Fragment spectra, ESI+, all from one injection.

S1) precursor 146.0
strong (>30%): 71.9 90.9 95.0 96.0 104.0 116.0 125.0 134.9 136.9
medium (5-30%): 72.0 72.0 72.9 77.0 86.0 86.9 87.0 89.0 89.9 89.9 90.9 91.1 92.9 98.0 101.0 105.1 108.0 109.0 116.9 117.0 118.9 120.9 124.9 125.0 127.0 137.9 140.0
Reads as inorganic or metal-containing ion. A better scan would help confirm this. Elutes at 2.5 min.

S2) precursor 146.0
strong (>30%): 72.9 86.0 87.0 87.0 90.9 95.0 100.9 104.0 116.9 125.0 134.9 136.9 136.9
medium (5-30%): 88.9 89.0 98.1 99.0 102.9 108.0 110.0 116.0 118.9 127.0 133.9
Reads as inorganic or metal-containing ion. A better scan would help confirm this. Elutes at 2.6 min.

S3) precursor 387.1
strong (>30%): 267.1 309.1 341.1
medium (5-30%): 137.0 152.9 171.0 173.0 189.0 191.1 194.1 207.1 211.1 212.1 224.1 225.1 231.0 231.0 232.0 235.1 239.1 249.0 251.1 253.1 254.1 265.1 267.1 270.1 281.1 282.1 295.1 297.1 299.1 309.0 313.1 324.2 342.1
[M+H]+ of C20H18O8; a weak lead is Terphenolide, COc1cc(-c2ccc(O)cc2)c(OC)c(O)c1C1=CC(=O)OC1CC(=O)O or something close to it. Elutes at 2.6 min.
Structure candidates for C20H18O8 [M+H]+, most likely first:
  Terphenolide, COc1cc(-c2ccc(O)cc2)c(OC)c(O)c1C1=CC(=O)OC1CC(=O)O, p=43%
  COc1cc(C2=CC(=O)OC2CC(=O)O)c(OC)c(O)c1-c1ccc(O)cc1, p=4%
  COc1c(C2=CC(=O)CC(OC)C(=O)O2)cc(O)c(-c2ccc(O)cc2)c1O, p=3%
  not listed, p=50%

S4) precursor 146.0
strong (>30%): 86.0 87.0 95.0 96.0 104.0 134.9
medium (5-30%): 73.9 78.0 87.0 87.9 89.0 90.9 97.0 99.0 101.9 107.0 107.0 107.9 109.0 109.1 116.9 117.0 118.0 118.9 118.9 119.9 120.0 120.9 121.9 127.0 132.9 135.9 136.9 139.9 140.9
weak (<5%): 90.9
Reads as inorganic or metal-containing ion. A better scan would help confirm this. Elutes at 2.6 min.

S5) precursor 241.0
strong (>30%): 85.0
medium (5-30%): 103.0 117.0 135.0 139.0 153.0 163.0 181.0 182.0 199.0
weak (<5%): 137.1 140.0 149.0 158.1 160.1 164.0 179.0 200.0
Reads as inorganic or metal-containing ion. Elutes at 2.7 min.

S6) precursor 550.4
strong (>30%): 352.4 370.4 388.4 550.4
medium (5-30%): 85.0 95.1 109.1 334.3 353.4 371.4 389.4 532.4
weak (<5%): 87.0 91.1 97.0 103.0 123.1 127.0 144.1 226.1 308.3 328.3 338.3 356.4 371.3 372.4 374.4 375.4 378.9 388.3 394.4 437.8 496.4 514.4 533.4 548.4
Tentative composition C29H60NO8+. Elutes at 3.0 min.

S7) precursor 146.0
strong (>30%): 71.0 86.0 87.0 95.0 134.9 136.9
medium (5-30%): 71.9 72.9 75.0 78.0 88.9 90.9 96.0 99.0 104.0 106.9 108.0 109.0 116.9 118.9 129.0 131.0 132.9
Reads as inorganic or metal-containing ion. A better scan would help confirm this. Elutes at 3.1 min.

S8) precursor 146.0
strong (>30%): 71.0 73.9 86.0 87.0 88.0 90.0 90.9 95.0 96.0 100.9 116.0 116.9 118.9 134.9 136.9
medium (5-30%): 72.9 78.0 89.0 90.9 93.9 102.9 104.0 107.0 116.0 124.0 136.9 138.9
Reads as inorganic or metal-containing ion. A better scan would help confirm this. Elutes at 3.1 min.

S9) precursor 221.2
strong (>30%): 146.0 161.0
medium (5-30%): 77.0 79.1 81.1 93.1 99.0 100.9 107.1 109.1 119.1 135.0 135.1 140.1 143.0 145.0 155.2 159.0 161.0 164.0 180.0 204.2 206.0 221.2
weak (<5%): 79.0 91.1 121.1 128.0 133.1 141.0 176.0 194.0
Tentative composition C15H25O+. A better scan would help confirm this. Elutes at 3.5 min.

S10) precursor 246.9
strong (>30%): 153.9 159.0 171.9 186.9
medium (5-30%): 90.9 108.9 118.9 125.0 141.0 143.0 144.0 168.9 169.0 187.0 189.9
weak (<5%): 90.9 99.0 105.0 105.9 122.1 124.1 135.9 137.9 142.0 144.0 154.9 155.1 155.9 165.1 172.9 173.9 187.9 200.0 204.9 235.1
Reads as inorganic or metal-containing ion. A better scan would help confirm this. Elutes at 3.6 min.

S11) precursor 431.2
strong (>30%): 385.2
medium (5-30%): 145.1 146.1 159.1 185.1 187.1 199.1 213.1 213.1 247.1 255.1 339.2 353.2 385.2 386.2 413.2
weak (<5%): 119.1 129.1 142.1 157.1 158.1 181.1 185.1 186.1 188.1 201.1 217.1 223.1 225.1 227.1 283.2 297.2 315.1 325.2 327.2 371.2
Tentative composition C24H31O7+. Elutes at 3.6 min.

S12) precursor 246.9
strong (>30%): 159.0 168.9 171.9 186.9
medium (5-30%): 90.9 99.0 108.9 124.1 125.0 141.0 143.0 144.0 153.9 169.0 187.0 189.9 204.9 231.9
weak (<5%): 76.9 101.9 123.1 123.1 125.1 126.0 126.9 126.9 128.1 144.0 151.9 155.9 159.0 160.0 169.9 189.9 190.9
Reads as inorganic or metal-containing ion. A better scan would help confirm this. Elutes at 3.6 min.

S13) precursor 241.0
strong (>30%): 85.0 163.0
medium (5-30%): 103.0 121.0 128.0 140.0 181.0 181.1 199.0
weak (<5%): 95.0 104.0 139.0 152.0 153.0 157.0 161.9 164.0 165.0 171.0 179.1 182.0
Reads as inorganic or metal-containing ion. Elutes at 3.7 min.

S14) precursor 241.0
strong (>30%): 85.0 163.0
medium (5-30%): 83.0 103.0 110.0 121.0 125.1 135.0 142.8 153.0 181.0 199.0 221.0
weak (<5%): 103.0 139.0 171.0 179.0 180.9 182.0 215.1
Reads as inorganic or metal-containing ion. Elutes at 3.7 min.

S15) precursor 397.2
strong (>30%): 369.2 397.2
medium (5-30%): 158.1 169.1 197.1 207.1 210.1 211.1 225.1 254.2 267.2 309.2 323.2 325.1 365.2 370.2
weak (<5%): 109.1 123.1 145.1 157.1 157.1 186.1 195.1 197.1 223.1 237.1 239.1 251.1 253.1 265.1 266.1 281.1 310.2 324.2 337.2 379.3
Tentative composition C22H30NaO5+. This ion alone may not settle the call. Elutes at 3.8 min.

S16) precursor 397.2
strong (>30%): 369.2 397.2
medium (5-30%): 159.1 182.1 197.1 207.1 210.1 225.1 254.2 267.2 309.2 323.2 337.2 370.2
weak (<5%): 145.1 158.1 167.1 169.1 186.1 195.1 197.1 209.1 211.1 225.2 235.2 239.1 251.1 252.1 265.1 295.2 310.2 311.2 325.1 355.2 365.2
Tentative composition C22H30NaO5+. This ion alone may not settle the call. Elutes at 3.9 min.

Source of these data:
MS platform: Maxis II HD Bruker q-TOF
Run type: standard
Dataset: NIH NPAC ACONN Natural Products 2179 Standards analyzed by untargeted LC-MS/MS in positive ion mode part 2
